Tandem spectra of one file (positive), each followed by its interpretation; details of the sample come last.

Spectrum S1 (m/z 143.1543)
33-100% at m/z 84.9602 100.1124 [C6H14N+ (C2H5N lost)] 114.1153.
8-33% at m/z 72.0814 [C4H10N+ (C4H9N lost)] 79.0184 102.9706 120.0237 121.9662 122.0194 143.1542 [C8H19N2+ precursor].
0-8% at m/z 55.0550 [C4H7+ (C4H12N2 lost)] 70.0132 71.0498 85.0765 [C4H9N2+ (C4H10 lost)] 88.0235 97.0080 102.0134 103.9558 115.1187.
Likely formula C8H18N2 ([M+H]+, ion C8H19N2+). Observed at 3.3 min.

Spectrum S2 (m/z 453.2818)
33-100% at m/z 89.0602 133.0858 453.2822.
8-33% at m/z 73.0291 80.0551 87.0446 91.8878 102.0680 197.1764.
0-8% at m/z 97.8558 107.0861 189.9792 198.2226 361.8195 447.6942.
Low-mass fragments fit 133.0858 C6H13O3+, 107.0861 C8H11+, 89.0602 C4H9O2+, 87.0446 C4H7O2+. Observed at 3.3 min.

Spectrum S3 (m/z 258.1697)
33-100% at m/z 86.0605 [C4H8NO+] 95.0859 [C7H11+] 104.0709 [C4H10NO2+] 155.1065 [C9H15O2+].
8-33% at m/z 87.0445 [C4H7O2+] 93.0703 [C7H9+] 109.1013 [C8H13+] 119.0856 [C9H11+] 137.0959 [C9H13O+] 154.1225 [C9H16NO+] 156.1097 207.1375 222.1486 [C13H20NO2+ (2 H2O lost)] 225.1481 240.1591 [C13H22NO3+ (H2O lost)] 258.1703 [C13H24NO4+ precursor].
0-8% at m/z 67.0549 [C5H7+] 69.0340 [C4H5O+] 71.0499 [C4H7O+] 81.0703 [C6H9+] 85.0290 [C4H5O2+] 99.0446 [C5H7O2+] 101.0600 [C5H9O2+] 113.0599 [C6H9O2+] 123.0807 [C8H11O+] 183.1013 [C10H15O3+ (C3H9NO lost)] 194.1537 [C12H20NO+ (CH2O2 + H2O lost)] 231.0539.
Likely formula C13H23NO4 ([M+H]+, ion C13H24NO4+). Observed at 3.3 min.

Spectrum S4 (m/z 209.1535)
33-100% at m/z 99.0444 [C5H7O2+] 99.0808 [C6H11O+] 105.0337 [C7H5O+] 149.0596.
8-33% at m/z 71.0497 [C4H7O+] 83.0497 [C5H7O+] 93.0703 [C7H9+] 109.1014 [C8H13+] 111.0806 [C7H11O+ (C6H10O lost)] 127.0754 [C7H11O2+ (C6H10 lost)] 133.1011 [C10H13+ (C3H8O2 lost)] 153.0908 [C9H13O2+ (C4H8 lost)].
0-8% at m/z 81.0704 [C6H9+] 105.0701 [C8H9+] 107.0857 [C8H11+] 109.0650 [C7H9O+] 121.1012 [C9H13+ (C4H8O2 lost)] 135.0804 [C9H11O+ (C4H10O lost)] 149.1322 [C11H17+ (C2H4O2 lost)] 151.1116 [C10H15O+ (C3H6O lost)] 173.1323 [C13H17+ (2 H2O lost)].
Likely formula C13H20O2 ([M+H]+, ion C13H21O2+). Observed at 3.3 min.

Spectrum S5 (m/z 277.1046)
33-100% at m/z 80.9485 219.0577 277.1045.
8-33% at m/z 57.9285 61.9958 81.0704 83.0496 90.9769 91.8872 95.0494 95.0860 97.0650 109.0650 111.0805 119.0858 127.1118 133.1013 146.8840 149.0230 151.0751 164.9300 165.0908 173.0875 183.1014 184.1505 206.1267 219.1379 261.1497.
The ion is C13H18NaO5+. Another ion of the same compound would help confirm this. Observed at 3.3 min.

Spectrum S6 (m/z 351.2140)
33-100% at m/z 351.2135 [C18H32NaO5+ precursor].
0-8% at m/z 85.0653 [C5H9O+] 90.9772 91.8873 93.0702 [C7H9+] 95.0497 [C6H7O+] 95.0860 [C7H11+] 99.0444 [C5H7O2+] 102.9671 105.0703 [C8H9+] 107.0857 [C8H11+] 109.0650 [C7H9O+] 123.0804 [C8H11O+] 147.0132 149.0956 [C10H13O+] 152.8792 155.1838 155.9558 162.8369 163.1111 [C11H15O+] 197.1091 307.9487 333.2030.
Ion formula probably C18H32NaO5+. Another ion of the same compound would help confirm this. Observed at 3.3 min.

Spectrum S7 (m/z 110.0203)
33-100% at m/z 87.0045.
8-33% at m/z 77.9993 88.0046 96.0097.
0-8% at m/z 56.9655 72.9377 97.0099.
Reads as magnesium adduct ion (MgC2H4N3O+). This scan alone may not settle the call. Observed at 3.4 min.

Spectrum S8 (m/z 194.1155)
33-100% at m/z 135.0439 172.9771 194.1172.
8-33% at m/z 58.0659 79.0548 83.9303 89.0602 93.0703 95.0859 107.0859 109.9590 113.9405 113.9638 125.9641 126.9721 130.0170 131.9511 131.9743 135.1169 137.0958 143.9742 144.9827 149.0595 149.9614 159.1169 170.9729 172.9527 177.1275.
Reads as inorganic or metal-containing ion. This scan alone may not settle the call. Observed at 3.4 min.

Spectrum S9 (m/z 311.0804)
33-100% at m/z 108.0446 [C6H6NO+] 156.0112 [C6H6NO2S+ from *S(=O)(=O)c1ccc(N)cc1] 156.0766 [C6H10N3O2+ from *Nc1cc(OC)nc(OC)n1] 311.0804 [C12H15N4O4S+ precursor].
8-33% at m/z 92.0499 [C6H6N+ from *c1ccc(N)cc1] 218.0228 [C6H8N3O4S+ from *S(=O)(=O)Nc1cc(OC)nc(OC)n1] 245.1030 [C12H13N4O2+ (H2O2S lost)].
0-8% at m/z 155.0688 157.0148 157.0798.
Likely Sulfadimethoxine, COc1cc(NS(=O)(=O)c2ccc(N)cc2)nc(OC)n1 (C12H14N4O4S, [M+H]+). Observed at 3.4 min.
Ranked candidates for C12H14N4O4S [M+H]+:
- 0.79 Sulfadimethoxine, COc1cc(NS(=O)(=O)c2ccc(N)cc2)nc(OC)n1
- 0.09 sulphamoprine, COc1cc(OC)nc(NS(=O)(=O)c2ccc(N)cc2)n1
- 0.05 Sulfadoxine, COc1ncnc(NS(=O)(=O)c2ccc(N)cc2)c1OC
- 0.07 not listed

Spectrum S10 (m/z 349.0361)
33-100% at m/z 81.0704 [C6H9+] 93.0702 [C7H9+] 99.0444 [C5H7O2+] 99.0809 [C6H11O+] 107.0494 [C7H7O+] 151.1120 173.0595 179.1065 [C9H13N3O+•] 297.1331 349.0367 [C12H14KN4O4S+ precursor].
8-33% at m/z 85.0288 [C4H5O2+] 90.9771 93.9865 95.0491 [C6H7O+] 95.0859 [C7H11+] 97.0651 [C6H9O+] 107.0860 [C8H11+] 109.0651 [C7H9O+] 121.0649 [C8H9O+] 121.1013 [C9H13+] 127.0754 [C7H11O2+] 133.1013 [C10H13+] 149.0959 [C10H13O+] 163.1115 [C9H13N3+•] 164.9299 168.8287 197.1164 315.1432.
The ion is C12H14KN4O4S+. Another ion of the same compound would help confirm this. Observed at 3.4 min.

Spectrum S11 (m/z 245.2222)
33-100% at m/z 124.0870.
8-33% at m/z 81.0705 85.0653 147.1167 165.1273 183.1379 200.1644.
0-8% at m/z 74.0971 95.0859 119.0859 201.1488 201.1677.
Losses from the precursor: C2H7N to 200.1644. Low-mass fragments fit 85.0653 C5H9O+. Observed at 3.4 min.

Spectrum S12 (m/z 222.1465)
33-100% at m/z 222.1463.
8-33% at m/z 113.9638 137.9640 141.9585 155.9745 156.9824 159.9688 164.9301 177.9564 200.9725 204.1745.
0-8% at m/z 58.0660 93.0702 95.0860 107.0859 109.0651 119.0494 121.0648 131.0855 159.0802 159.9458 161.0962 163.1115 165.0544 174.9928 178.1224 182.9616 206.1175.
Ion formula probably C11H21NNaO2+. Another ion of the same compound would help confirm this. Some main peaks are unassigned, so the spectrum may be mixed. Observed at 3.4 min.

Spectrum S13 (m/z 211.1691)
33-100% at m/z 95.0859 [C7H11+] 105.0338 109.1014 [C8H13+] 135.1168 [C10H15+ (C3H8O2 lost)] 149.0596.
8-33% at m/z 67.0549 [C5H7+] 69.0705 [C5H9+] 81.0704 [C6H9+] 83.0497 [C5H7O+] 83.0861 [C6H11+] 93.0703 [C7H9+] 107.0858 [C8H11+] 109.0650 [C7H9O+] 110.1047 119.0856 121.1013 [C9H13+ (C4H10O2 lost)] 123.0805 [C8H11O+ (C5H12O lost)] 123.1169 [C9H15+ (C4H8O2 lost)] 133.1012 [C10H13+ (C3H10O2 lost)] 136.1202 137.0960 [C9H13O+ (C4H10O lost)] 149.1323 [C11H17+ (C2H6O2 lost)] 151.1116 [C10H15O+ (C3H8O lost)] 151.1480 [C11H19+ (C2H4O2 lost)] 175.1480 [C13H19+ (2 H2O lost)] 193.1585 [C13H21O+ (H2O lost)].
0-8% at m/z 55.0550 [C4H7+] 95.0495 [C6H7O+].
Likely formula C13H22O2 ([M+H]+, ion C13H23O2+). Observed at 3.4 min.

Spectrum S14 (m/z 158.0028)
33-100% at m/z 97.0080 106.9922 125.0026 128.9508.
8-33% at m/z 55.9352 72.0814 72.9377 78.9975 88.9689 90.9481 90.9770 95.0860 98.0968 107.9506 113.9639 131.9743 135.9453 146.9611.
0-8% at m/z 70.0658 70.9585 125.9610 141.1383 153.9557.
Not annotated. Observed at 3.4 min.

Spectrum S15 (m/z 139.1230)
33-100% at m/z 74.0970 [C4H12N+ (C4H3N lost)] 139.1229 [C8H15N2+ precursor].
8-33% at m/z 56.9655 70.0658 [C4H8N+ (C4H7N lost)] 98.0968 [C6H12N+ (C2H3N lost)] 111.9687 113.9639 116.9721.
0-8% at m/z 70.9424 72.0814 [C4H10N+ (C4H5N lost)] 72.9378 79.0549 [C6H7+ (C2H8N2 lost)] 81.0704 [C6H9+ (C2H6N2 lost)] 83.0497 95.0860 [C7H11+ (CH4N2 lost)] 96.0812 [C6H10N+ (C2H5N lost)] 97.0651 97.0764 [C5H9N2+ (C3H6 lost)] 98.9616 98.9845 111.0919 [C6H11N2+ (C2H4 lost)] 112.0998 112.9670 114.0892 116.9664 121.1014 124.1123 129.9791.
Ion formula probably C8H15N2+. The call may need more than this one scan. Observed at 3.5 min.

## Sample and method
Organism or sample type: Homo sapiens
Acquired on: Q Exactive
Study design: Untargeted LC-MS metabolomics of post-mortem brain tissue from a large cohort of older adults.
Material: brain tissue
Data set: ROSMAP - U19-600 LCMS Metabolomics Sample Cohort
Keywords: brain
